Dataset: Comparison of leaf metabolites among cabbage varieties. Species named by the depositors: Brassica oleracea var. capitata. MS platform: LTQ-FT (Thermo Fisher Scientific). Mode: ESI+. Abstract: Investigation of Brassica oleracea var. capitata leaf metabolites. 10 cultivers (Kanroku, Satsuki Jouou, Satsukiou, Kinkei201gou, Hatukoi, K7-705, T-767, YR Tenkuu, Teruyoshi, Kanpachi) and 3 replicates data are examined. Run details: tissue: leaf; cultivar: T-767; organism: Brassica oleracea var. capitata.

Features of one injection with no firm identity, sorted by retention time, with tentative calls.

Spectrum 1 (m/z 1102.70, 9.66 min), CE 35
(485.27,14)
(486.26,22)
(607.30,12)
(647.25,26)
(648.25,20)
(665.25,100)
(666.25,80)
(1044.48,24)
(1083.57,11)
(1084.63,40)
Tentatively Aureobasidin A, CCC(C)C1NC(=O)C2CCCN2C(=O)C(Cc2ccccc2)N(C)C(=O)C(Cc2ccccc2)NC(=O)C(C(C)C)N(C)C(=O)C(C(C)CC)OC(=O)C(C(C)(C)O)N(C)C(=O)C(CC(C)C)NC(=O)C(C(C)C)N(C)C1=O or a related isomer (C60H92N8O11, [M+H]+). What was isolated is the M+1 isotope of that ion.

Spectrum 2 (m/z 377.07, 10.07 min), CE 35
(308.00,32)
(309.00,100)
Reads as inorganic or metal-containing ion. A better scan would help confirm this.

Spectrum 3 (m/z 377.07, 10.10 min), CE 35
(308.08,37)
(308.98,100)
Reads as inorganic or metal-containing ion. A better scan would help confirm this. The spectrum may be mixed.

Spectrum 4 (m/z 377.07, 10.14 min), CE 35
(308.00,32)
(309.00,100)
Reads as inorganic or metal-containing ion. A better scan would help confirm this. The spectrum may be mixed.

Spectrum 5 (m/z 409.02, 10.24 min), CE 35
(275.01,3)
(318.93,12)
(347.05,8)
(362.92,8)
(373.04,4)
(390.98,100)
Reads as inorganic or metal-containing ion.

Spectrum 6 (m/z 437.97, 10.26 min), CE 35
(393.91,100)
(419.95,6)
Reads as inorganic or metal-containing ion. A better scan would help confirm this.

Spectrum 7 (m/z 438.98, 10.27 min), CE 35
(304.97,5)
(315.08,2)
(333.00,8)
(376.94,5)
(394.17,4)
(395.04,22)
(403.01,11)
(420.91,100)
Reads as inorganic or metal-containing ion. A better scan would help confirm this.

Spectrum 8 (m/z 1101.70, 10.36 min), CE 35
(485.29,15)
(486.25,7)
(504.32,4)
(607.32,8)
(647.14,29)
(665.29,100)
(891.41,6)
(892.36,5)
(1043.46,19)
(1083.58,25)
Tentatively Aureobasidin A, CCC(C)C1NC(=O)C2CCCN2C(=O)C(Cc2ccccc2)N(C)C(=O)C(Cc2ccccc2)NC(=O)C(C(C)C)N(C)C(=O)C(C(C)CC)OC(=O)C(C(C)(C)O)N(C)C(=O)C(CC(C)C)NC(=O)C(C(C)C)N(C)C1=O or a related isomer (C60H92N8O11, [M+H]+).

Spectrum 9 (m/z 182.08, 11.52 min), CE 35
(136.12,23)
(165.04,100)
Composition C9H12NO3+; not identified further. A better scan would help confirm this.

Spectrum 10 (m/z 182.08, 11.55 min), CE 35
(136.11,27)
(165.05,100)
Composition C9H12NO3+; not identified further. A better scan would help confirm this.

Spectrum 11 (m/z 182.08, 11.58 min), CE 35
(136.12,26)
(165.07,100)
Composition C9H12NO3+; not identified further. A better scan would help confirm this.

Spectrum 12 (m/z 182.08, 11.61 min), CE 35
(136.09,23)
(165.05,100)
Composition C9H12NO3+; not identified further. A better scan would help confirm this. The spectrum may be mixed.

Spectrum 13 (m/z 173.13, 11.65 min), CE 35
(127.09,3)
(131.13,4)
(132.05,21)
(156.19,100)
Best ion formula, uncertain: C8H17N2O2+. A better scan would help confirm this.

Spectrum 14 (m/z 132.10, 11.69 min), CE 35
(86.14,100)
Best ion formula, uncertain: C6H14NO2+.

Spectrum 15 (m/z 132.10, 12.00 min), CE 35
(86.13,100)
Best ion formula, uncertain: C6H14NO2+. A better scan would help confirm this.

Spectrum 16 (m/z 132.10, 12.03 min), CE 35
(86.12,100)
Best ion formula, uncertain: C6H14NO2+. A better scan would help confirm this. The spectrum may be mixed.

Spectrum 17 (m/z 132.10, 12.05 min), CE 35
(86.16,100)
Best ion formula, uncertain: C6H14NO2+. A better scan would help confirm this. The spectrum may be mixed.

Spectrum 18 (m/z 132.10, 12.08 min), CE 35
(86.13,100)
Best ion formula, uncertain: C6H14NO2+. A better scan would help confirm this.

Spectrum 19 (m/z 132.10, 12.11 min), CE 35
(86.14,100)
Best ion formula, uncertain: C6H14NO2+. A better scan would help confirm this.

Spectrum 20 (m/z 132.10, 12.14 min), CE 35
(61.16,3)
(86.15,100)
Best ion formula, uncertain: C6H14NO2+. A better scan would help confirm this. The spectrum may be mixed.

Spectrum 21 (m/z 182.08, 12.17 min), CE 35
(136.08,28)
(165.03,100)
Composition C9H12NO3+; not identified further. A better scan would help confirm this.

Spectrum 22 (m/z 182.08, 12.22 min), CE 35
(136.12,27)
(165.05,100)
Composition C9H12NO3+; not identified further.

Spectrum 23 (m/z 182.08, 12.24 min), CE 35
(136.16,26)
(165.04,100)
Composition C9H12NO3+; not identified further. A better scan would help confirm this.

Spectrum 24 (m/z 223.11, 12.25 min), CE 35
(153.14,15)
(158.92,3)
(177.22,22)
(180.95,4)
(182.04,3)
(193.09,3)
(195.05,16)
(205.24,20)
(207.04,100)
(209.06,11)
Best ion formula, uncertain: C11H15N2O3+. Another ion of the same compound would help confirm this.

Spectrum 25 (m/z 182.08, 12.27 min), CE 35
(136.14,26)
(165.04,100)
Composition C9H12NO3+; not identified further. A better scan would help confirm this.

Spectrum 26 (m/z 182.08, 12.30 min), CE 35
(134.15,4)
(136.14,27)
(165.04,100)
Composition C9H12NO3+; not identified further. A better scan would help confirm this.

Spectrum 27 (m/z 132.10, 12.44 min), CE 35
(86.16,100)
Best ion formula, uncertain: C6H14NO2+. The spectrum may be mixed.

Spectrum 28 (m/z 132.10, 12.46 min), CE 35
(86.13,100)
Best ion formula, uncertain: C6H14NO2+. A better scan would help confirm this.

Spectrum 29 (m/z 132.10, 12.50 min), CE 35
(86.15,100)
Best ion formula, uncertain: C6H14NO2+. A better scan would help confirm this.

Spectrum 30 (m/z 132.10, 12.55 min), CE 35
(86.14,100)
Best ion formula, uncertain: C6H14NO2+. A better scan would help confirm this.
